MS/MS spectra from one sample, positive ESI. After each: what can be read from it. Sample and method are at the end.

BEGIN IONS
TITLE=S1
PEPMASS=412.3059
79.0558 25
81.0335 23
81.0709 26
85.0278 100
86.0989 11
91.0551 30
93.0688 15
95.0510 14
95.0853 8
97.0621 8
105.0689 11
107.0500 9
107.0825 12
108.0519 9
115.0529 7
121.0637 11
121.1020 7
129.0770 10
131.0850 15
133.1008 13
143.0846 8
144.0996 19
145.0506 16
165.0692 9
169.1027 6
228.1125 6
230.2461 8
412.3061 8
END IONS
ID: Ion formula probably C23H42NO5+. Retention time: 3.0 min.
Fragment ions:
- 81.0335 C5H5O+
- 85.0278 C4H5O2+
- 91.0551 C7H7+
- 93.0688 C7H9+
- 95.0853 C7H11+
- 105.0689 C8H9+
- 107.0500 C7H7O+
- 115.0529 C9H7+
- 121.0637 C8H9O+
- 121.1020 C9H13+
- 131.0850 C10H11+
- 133.1008 C10H13+
- 143.0846 C11H11+
- 165.0692 C13H9+
- 230.2461 C14H32NO+
- 412.3061 C23H42NO5+ (precursor)

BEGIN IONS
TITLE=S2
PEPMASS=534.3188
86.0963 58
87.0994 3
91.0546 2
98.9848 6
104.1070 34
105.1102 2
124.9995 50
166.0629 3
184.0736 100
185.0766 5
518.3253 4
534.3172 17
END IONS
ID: Probably PC 18:2, C26H48NO8P, as [M+H]+. Retention time: 3.1 min.
Fragment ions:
- 86.0963 C5H12N+
- 98.9848 H4O4P+
- 104.1070 C5H14NO+
- 124.9995 C2H6O4P+
- 184.0736 C5H15NO4P+
- 534.3172 C26H49NO8P+ (precursor)

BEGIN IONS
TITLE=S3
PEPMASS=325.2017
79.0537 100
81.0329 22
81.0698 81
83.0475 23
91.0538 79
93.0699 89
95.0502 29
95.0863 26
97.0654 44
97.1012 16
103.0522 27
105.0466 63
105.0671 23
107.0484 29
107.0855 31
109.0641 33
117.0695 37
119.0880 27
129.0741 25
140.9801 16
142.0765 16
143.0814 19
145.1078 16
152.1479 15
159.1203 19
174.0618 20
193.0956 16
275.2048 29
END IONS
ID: Ion formula probably C18H29O5+. Retention time: 3.0 min.
Fragment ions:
- 79.0537 C6H7+
- 81.0329 C5H5O+
- 81.0698 C6H9+
- 91.0538 C7H7+
- 93.0699 C7H9+
- 95.0863 C7H11+
- 97.0654 C6H9O+
- 97.1012 C7H13+
- 107.0484 C7H7O+
- 107.0855 C8H11+
- 109.0641 C7H9O+
- 117.0695 C9H9+
- 142.0765 C11H10+•

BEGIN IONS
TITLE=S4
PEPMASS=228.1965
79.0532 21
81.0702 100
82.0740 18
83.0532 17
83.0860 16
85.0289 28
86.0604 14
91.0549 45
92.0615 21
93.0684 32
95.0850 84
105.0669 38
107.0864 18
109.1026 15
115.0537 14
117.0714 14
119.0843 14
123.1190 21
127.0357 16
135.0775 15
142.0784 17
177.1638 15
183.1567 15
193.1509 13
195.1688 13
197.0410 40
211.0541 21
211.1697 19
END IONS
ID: Ion formula probably C13H26NO2+. Retention time: 3.0 min.

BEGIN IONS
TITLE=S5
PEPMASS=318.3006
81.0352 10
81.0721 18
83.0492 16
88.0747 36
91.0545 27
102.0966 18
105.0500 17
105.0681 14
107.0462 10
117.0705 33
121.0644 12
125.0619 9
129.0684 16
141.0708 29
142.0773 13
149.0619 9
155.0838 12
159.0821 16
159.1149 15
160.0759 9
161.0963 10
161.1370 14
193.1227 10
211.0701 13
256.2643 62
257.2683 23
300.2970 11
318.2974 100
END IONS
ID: Ion formula probably C18H40NO3+. A better scan would help confirm this. Retention time: 3.0 min.

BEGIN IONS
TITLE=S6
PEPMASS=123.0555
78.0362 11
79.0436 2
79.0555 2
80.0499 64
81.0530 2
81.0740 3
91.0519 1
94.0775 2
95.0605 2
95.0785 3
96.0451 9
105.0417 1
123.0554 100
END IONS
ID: Likely Nicotinamide, NC(=O)c1cccnc1 (C6H6N2O, [M+H]+). Class: Pyridines and derivatives. A better scan would help confirm this. Retention time: 3.0 min.
Ranked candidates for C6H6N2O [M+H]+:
- Nicotinamide, NC(=O)c1cccnc1 (0.81)
- none of these (0.19)
Fragment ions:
- 80.0499 C5H6N+
- 96.0451 C5H6NO+
- 123.0554 C6H7N2O+ (precursor)

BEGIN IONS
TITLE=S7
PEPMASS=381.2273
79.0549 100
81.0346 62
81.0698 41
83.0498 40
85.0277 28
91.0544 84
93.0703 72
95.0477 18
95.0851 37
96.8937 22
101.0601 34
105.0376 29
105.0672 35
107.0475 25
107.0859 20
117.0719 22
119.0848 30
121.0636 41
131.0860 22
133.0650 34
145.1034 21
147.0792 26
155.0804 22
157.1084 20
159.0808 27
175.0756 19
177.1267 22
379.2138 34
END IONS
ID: C21H33O6+; most likely C21H32O6 as [M+H]+. No structure assigned. Retention time: 3.0 min.
Fragment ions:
- 79.0549 C6H7+
- 81.0698 C6H9+
- 83.0498 C5H7O+
- 85.0277 C4H5O2+
- 91.0544 C7H7+
- 93.0703 C7H9+
- 95.0851 C7H11+
- 101.0601 C5H9O2+
- 107.0859 C8H11+
- 119.0848 C9H11+
- 121.0636 C8H9O+
- 131.0860 C10H11+
- 133.0650 C9H9O+
- 147.0792 C10H11O+
- 159.0808 C11H11O+
- 175.0756 C11H11O2+
- 177.1267 C12H17O+

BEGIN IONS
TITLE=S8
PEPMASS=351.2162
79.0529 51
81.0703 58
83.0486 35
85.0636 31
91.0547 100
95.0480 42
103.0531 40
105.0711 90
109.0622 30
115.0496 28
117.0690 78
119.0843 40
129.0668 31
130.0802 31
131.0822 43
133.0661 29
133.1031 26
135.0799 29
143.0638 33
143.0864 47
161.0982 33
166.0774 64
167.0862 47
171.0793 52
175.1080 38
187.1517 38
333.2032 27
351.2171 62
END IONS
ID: C20H31O5+; most likely C20H30O5 as [M+H]+. No structure assigned. Retention time: 3.1 min.
Ranked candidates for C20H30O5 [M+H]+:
- CCC=CCC1=C(CCCCC(CCC(=O)O)OC(C)=O)CCC1=O (0.18)
- 15-dehydro-prostaglandin I2, CCCCCC(=O)C=CC1C(O)CC2OC(=CCCCC(=O)O)CC21 (0.07)
- none of these (0.75)
Fragment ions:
- 81.0703 C6H9+
- 83.0486 C5H7O+
- 85.0636 C5H9O+
- 91.0547 C7H7+
- 95.0480 C6H7O+
- 103.0531 C8H7+
- 117.0690 C9H9+
- 119.0843 C9H11+
- 135.0799 C9H11O+
- 143.0864 C11H11+
- 166.0774 C13H10+•
- 167.0862 C13H11+
- 171.0793 C12H11O+
- 333.2032 C20H29O4+
- 351.2171 C20H31O5+ (precursor)

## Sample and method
MS platform: maXis
Run type: pooled QC
Project: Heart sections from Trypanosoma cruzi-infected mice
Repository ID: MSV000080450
